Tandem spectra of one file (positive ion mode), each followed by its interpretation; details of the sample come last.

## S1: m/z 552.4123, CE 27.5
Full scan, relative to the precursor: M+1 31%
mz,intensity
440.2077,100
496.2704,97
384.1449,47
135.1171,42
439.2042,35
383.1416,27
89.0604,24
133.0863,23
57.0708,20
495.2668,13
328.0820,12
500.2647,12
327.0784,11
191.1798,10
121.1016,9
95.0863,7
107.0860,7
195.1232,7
Tentative composition C28H58NO9+. The call may need more than this one scan. Some main peaks are unassigned, so the spectrum may be mixed. Elutes at 10.9 min.

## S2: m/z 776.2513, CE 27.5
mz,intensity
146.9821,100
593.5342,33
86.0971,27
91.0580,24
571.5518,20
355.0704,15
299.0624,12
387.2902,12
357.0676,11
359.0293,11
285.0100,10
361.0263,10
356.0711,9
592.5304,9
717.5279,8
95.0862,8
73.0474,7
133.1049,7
Fragments with one fitting formula: 95.0862 C7H11+, 86.0971 C5H12N+. The spectrum may be mixed. Elutes at 10.7 min.

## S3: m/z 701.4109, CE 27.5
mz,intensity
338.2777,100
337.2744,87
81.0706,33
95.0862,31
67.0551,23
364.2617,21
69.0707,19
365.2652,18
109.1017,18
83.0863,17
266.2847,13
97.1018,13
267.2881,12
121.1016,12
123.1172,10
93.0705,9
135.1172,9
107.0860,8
Composition C42H63KO4P+; not identified further. This ion alone may not settle the call. The spectrum may be mixed. Elutes at 11.1 min.

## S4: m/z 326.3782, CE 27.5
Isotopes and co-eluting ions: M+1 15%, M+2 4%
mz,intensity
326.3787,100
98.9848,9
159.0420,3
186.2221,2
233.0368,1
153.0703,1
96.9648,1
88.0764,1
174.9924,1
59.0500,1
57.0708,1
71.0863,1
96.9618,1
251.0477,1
Tentative composition C22H48N+. Elutes at 10.7 min.

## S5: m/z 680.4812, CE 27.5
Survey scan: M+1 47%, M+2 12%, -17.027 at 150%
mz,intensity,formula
495.2671,100,C30H40O4P+ (C12H27N lost)
551.3300,68,C34H48O4P+ (C8H19N lost)
607.3922,28,C38H56O4P+ (C4H11N lost)
439.2043,17,C26H32O4P+
55.0294,6,
555.3246,6,
663.4557,5,C42H64O4P+ (NH3 lost)
611.3872,5,
667.4484,3,
96.9628,2,
Tentatively Tris(2,4-di-tert-butylphenyl)phosphate, CC(C)(C)c1ccc(OP(=O)(Oc2ccc(C(C)(C)C)cc2C(C)(C)C)Oc2ccc(C(C)(C)C)cc2C(C)(C)C)c(C(C)(C)C)c1 or a related isomer (C42H63O4P, [M+NH4]+). Class: Organic phosphoric acids and derivatives. Confidence 0.64. Elutes at 10.8 min.
Structure candidates for C42H63O4P [M+NH4]+, most likely first: 0.41 Tris(2,4-di-tert-butylphenyl)phosphate, CC(C)(C)c1ccc(OP(=O)(Oc2ccc(C(C)(C)C)cc2C(C)(C)C)Oc2ccc(C(C)(C)C)cc2C(C)(C)C)c(C(C)(C)C)c1; 0.59 something else

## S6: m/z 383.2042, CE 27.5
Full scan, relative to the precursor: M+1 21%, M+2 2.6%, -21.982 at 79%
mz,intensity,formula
383.2047,100,C18H32NaO7+ (precursor)
327.1418,19,C14H24NaO7+ (C4H8 lost)
327.0785,8,
267.1208,7,C12H20NaO5+ (C6H12O2 lost)
281.1363,5,C13H22NaO5+ (C5H10O2 lost)
71.0863,4,C5H11+
57.0707,3,C4H9+ (piece *CCCC)
85.1019,3,C6H13+
95.0861,3,C7H11+
81.0706,2,C6H9+
155.1432,2,C10H19O+
96.9651,1,
207.0632,1,C9H12NaO4+ (C9H20O3 lost)
271.0795,1,C10H16NaO7+ (C8H16 lost)
225.0739,1,
67.0550,1,
173.1541,1,
137.1329,1,
Likely Tributyl citrate, CCCCOC(=O)CC(O)(CC(=O)OCCCC)C(=O)OCCCC (C18H32O7, [M+Na]+). Class: Carboxylic acids and derivatives. Confidence 0.86. Elutes at 10.7 min.
Structure candidates for C18H32O7 [M+Na]+, most likely first: 0.86 Tributyl citrate, CCCCOC(=O)CC(O)(CC(=O)OCCCC)C(=O)OCCCC; 0.06 tris(2-methylpropyl) 2-hydroxypropane-1,2,3-tricarboxylate, CC(C)COC(=O)CC(O)(CC(=O)OCC(C)C)C(=O)OCC(C)C; 0.08 something else

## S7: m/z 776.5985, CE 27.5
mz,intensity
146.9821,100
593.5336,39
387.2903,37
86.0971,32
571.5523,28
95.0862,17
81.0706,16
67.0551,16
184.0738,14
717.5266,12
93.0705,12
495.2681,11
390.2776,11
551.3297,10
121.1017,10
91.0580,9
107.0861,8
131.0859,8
Fragments with one fitting formula: 131.0859 C10H11+, 121.1017 C9H13+, 107.0861 C8H11+, 95.0862 C7H11+, 93.0705 C7H9+, 86.0971 C5H12N+, 81.0706 C6H9+. The spectrum may be mixed. Elutes at 10.8 min.

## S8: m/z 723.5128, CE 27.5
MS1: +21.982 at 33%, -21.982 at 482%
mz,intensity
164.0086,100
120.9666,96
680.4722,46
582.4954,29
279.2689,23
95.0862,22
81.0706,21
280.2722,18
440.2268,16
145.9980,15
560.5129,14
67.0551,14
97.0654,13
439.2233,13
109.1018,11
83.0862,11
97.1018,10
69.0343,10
Tentatively the lipid PE O-34:3 (C39H74NO7P, [M+Na]+). What was isolated is the M+1 isotope of that ion. Confidence 0.55. Elutes at 11.0 min.

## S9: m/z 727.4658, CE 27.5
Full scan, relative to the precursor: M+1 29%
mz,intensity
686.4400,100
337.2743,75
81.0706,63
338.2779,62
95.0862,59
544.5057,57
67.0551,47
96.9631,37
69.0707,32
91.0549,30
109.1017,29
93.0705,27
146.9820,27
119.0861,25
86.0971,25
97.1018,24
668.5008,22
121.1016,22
Fragments with one fitting formula: 121.1016 C9H13+, 119.0861 C9H11+, 109.1017 C8H13+, 97.1018 C7H13+, 95.0862 C7H11+, 93.0705 C7H9+, 91.0549 C7H7+, 86.0971 C5H12N+, 81.0706 C6H9+. Elutes at 10.8 min.

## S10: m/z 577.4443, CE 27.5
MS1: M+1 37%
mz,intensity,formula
383.3163,100,C23H43O4+ (C10H19NaO2 lost)
577.4453,78,C33H62NaO6+ (precursor)
405.2982,56,C23H42NaO4+ (C10H20O2 lost)
155.1434,38,C10H19O+
95.0861,28,C7H11+
71.0863,25,C5H11+
81.0706,21,C6H9+
85.1019,19,C6H13+
57.0708,15,C4H9+
173.1541,12,C10H21O2+
96.9627,9,
137.1328,8,C10H17+
67.0550,6,C5H7+
69.0706,6,C5H9+
83.0863,5,C6H11+
109.1018,4,C8H13+
233.2118,4,C13H29O3+
97.1018,4,C7H13+
Tentative composition C33H62NaO6+. Elutes at 10.7 min.

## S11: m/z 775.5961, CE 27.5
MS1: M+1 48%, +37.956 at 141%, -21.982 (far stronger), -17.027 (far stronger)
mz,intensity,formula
146.9821,100,
592.5305,38,C37H70NO4+ (C5H14NO4P lost)
86.0971,36,C5H12N+
184.0737,35,C5H15NO4P+
570.5484,25,C35H72NO4+
185.0772,9,
716.5233,9,C39H75NO8P+ (C3H9N lost)
186.0780,7,
207.0399,7,C9H7N2O4+
81.0707,4,C6H9+
474.2984,4,
775.5981,3,C42H84N2O8P+ (precursor)
95.0862,3,
91.0580,3,
71.0863,3,
83.0862,3,
109.1016,3,
67.0550,3,
Composition C42H84N2O8P+; not identified further. This ion alone may not settle the call. Confidence 0.95. Elutes at 10.9 min.

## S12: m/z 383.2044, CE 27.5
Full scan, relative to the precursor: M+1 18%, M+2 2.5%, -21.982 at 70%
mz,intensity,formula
383.2049,100,C18H32NaO7+ (precursor)
327.1421,18,C14H24NaO7+ (C4H8 lost)
267.1209,7,C12H20NaO5+ (C6H12O2 lost)
281.1365,4,C13H22NaO5+ (C5H10O2 lost)
327.0785,2,
95.0863,2,C7H11+
81.0707,1,C6H9+
207.0633,1,C9H12NaO4+ (C9H20O3 lost)
71.0864,1,C5H11+
96.9621,1,
57.0708,1,C4H9+ (piece *CCCC)
85.1019,1,C6H13+
253.0685,1,C10H14NaO6+ (C8H18O lost)
155.1435,1,C10H19O+
96.9656,1,
271.0797,1,
225.0742,1,
Likely Tributyl citrate, CCCCOC(=O)CC(O)(CC(=O)OCCCC)C(=O)OCCCC (C18H32O7, [M+Na]+). Class: Carboxylic acids and derivatives. Confidence 0.89. Elutes at 11.0 min.
Structure candidates for C18H32O7 [M+Na]+, most likely first: 0.89 Tributyl citrate, CCCCOC(=O)CC(O)(CC(=O)OCCCC)C(=O)OCCCC; 0.06 tris(2-methylpropyl) 2-hydroxypropane-1,2,3-tricarboxylate, CC(C)COC(=O)CC(O)(CC(=O)OCC(C)C)C(=O)OCC(C)C; 0.05 something else

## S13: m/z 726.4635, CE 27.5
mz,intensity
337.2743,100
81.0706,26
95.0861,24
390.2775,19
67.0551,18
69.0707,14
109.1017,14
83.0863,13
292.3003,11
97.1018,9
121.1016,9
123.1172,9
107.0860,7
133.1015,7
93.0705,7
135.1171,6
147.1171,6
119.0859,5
Fragments with one fitting formula: 147.1171 C11H15+, 135.1171 C10H15+, 133.1015 C10H13+, 123.1172 C9H15+, 121.1016 C9H13+, 119.0859 C9H11+, 109.1017 C8H13+, 107.0860 C8H11+, 97.1018 C7H13+, 95.0861 C7H11+, 93.0705 C7H9+, 83.0863 C6H11+, 81.0706 C6H9+. Formula candidates: C35H68NO14+ (89% of fragment height). The spectrum may be mixed. Elutes at 10.9 min.

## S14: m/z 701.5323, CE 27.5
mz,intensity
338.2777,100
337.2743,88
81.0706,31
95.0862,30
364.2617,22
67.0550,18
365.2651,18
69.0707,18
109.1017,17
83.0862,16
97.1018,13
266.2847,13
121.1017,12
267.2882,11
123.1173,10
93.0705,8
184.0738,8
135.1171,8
Composition C39H75NO7P+; not identified further. Class: Glycerophospholipids. What was isolated is the M+1 isotope of that ion. Confidence 0.98. The spectrum may be mixed. Elutes at 11.0 min.

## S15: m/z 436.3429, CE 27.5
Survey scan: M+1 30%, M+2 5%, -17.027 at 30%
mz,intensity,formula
149.0236,100,C8H5O3+
232.9082,47,
164.9208,40,
96.9639,37,
71.0863,34,C5H11+
167.0345,32,C8H7O4+
209.0812,30,C11H13O4+
191.0709,15,C11H11O3+
57.0708,15,C4H9+
89.0604,9,
229.0694,8,
96.9224,7,
71.0846,5,
300.8959,5,
133.0865,5,
105.0343,4,C7H5O+
107.0861,4,C8H11+
121.1229,4,
Tentatively Diisononyl phthalate, CC(C)CCCCCCOC(=O)c1ccccc1C(=O)OCCCCCCC(C)C or a related isomer (C26H42O4, [M+NH4]+). Class: Benzene and substituted derivatives. Confidence 0.66. Elutes at 10.9 min.
Structure candidates for C26H42O4 [M+NH4]+, most likely first: 0.26 Diisononyl phthalate, CC(C)CCCCCCOC(=O)c1ccccc1C(=O)OCCCCCCC(C)C; 0.03 3-O-pentadecyl 1-O-propyl benzene-1,3-dicarboxylate, CCCCCCCCCCCCCCCOC(=O)c1cccc(C(=O)OCCC)c1; 0.03 Dinonyl phthalate, CCCCCCCCCOC(=O)c1ccccc1C(=O)OCCCCCCCCC; 0.03 Octyl decyl phthalate, CCCCCCCCCCOC(=O)c1ccccc1C(=O)OCCCCCCCC; 0.65 something else

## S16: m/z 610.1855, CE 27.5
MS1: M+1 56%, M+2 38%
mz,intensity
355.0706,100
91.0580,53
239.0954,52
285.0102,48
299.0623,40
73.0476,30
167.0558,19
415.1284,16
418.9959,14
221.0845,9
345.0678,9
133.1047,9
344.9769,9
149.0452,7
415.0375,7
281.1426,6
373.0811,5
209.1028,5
Reads as siloxane background ion. Confidence 0.95. Elutes at 10.9 min.

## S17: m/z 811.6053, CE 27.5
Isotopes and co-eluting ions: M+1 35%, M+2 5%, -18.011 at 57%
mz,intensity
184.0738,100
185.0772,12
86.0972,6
Probably PC 38:4, C46H84NO8P, as [M+H]+. What was isolated is the M+1 isotope of that ion. Confidence 0.88. Elutes at 10.8 min.

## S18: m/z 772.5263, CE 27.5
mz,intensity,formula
184.0737,100,
86.0971,5,C5H12N+
164.0086,2,
120.9666,2,
Tentative composition C43H76NNaO7P+. Class: Glycerophospholipids. A better scan would help confirm this. Confidence 0.75. The spectrum may be mixed. Elutes at 10.8 min.

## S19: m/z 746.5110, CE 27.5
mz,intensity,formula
184.0737,100,
120.9665,13,
164.0086,13,C2H8NNaO4P+
605.4916,9,C39H66NaO3+ (C2H8NO4P lost)
703.4683,8,C39H69NaO7P+ (C2H5N lost)
86.0971,5,C5H12N+
463.2228,5,C23H37NaO6P+
279.2686,4,C19H35O+
185.0771,4,
186.0779,4,
95.0861,2,
145.9980,2,
81.0706,2,
67.0551,2,
Tentative composition C41H74NNaO7P+. Class: Glycerophospholipids. Confidence 0.72. The spectrum may be mixed. Elutes at 10.7 min.

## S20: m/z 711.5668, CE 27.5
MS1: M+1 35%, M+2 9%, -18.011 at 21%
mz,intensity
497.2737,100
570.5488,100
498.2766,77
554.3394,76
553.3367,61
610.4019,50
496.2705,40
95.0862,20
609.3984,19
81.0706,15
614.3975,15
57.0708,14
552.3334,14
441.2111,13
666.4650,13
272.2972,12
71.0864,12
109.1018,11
Precursor loses C2H8NO4P to 570.5488. Fragments with one fitting formula: 109.1018 C8H13+, 95.0862 C7H11+, 81.0706 C6H9+. Elutes at 10.8 min.

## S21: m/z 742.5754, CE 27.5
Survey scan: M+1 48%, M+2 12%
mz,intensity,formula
184.0737,100,C5H15NO4P+
86.0971,6,C5H12N+
125.0002,2,
Probably PC O-34:3, C42H80NO7P, as [M+H]+. Confidence 0.86. Elutes at 10.8 min.

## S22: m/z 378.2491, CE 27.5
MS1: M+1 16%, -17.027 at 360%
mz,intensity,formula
185.0813,100,C9H13O4+ (C9H23NO3 lost)
129.0187,92,C5H5O4+
245.1392,17,C12H21O5+ (piece *C(O)(CC(=O)OCCCC)C(=O)OCCCC)
157.0137,7,C6H5O5+
57.0708,5,C4H9+ (piece *CCCC)
259.1548,5,C13H23O5+ (C5H13NO2 lost)
96.9650,4,
164.9209,4,
89.0605,4,
202.1055,2,
200.9435,2,
144.0035,2,
224.7753,2,
Likely Tributyl citrate, CCCCOC(=O)CC(O)(CC(=O)OCCCC)C(=O)OCCCC (C18H32O7, [M+NH4]+). Class: Carboxylic acids and derivatives. Confidence 0.73. Elutes at 11.0 min.
Structure candidates for C18H32O7 [M+NH4]+, most likely first: 0.73 Tributyl citrate, CCCCOC(=O)CC(O)(CC(=O)OCCCC)C(=O)OCCCC; 0.05 tris(2-methylpropyl) 2-hydroxypropane-1,2,3-tricarboxylate, CC(C)COC(=O)CC(O)(CC(=O)OCC(C)C)C(=O)OCC(C)C; 0.03 dibutyl 2-(1-butylperoxyethenyl)-2-hydroxybutanedioate, C=C(OOCCCC)C(O)(CC(=O)OCCCC)C(=O)OCCCC; 0.19 something else

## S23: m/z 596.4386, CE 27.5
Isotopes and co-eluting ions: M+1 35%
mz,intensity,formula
135.1172,100,C10H15+
133.0863,67,C6H13O3+
89.0604,61,C4H9O2+
121.1016,25,C9H13+
191.1798,21,C14H23+
107.0860,20,C8H11+
239.1495,17,C10H23O6+
83.0863,15,C6H11+
149.1330,13,C11H17+
195.1235,13,C8H19O5+
177.1126,12,C8H17O4+
109.1017,11,C8H13+
149.1177,11,C7H17O3+
283.1762,10,C12H27O7+
93.0705,9,C7H9+
95.0861,9,C7H11+
96.9655,8,
96.9619,7,
Tentative composition C30H62NO10+. Confidence 0.52. Elutes at 10.9 min.

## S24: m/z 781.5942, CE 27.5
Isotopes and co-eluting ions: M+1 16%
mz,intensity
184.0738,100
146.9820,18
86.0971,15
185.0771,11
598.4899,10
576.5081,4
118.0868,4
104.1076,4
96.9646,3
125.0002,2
Tentative composition C45H83NO7P+. Elutes at 10.9 min.

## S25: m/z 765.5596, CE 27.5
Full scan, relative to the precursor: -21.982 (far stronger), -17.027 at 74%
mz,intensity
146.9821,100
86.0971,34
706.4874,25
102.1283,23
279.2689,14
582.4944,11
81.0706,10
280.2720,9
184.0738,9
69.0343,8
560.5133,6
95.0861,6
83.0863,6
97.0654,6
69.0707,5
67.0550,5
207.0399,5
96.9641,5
Probably PC O-34:3, C42H80NO7P, as [M+Na]+. What was isolated is the M+1 isotope of that ion. Confidence 0.78. Elutes at 11.0 min.

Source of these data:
Source: Homo sapiens
MS platform: Thermo Q Exactive Orbitrap
Study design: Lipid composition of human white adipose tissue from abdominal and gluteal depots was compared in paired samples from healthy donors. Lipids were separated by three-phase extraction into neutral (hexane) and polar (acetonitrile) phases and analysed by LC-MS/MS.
Run details: extract: acetonitrile phase (polar lipids); clinical group: healthy; material: adipose tissue; chromatography: Reversed phase; Thermo Accucore C18 (150 x 2.1mm,2.6um); sample source: Abdominal WAT
Data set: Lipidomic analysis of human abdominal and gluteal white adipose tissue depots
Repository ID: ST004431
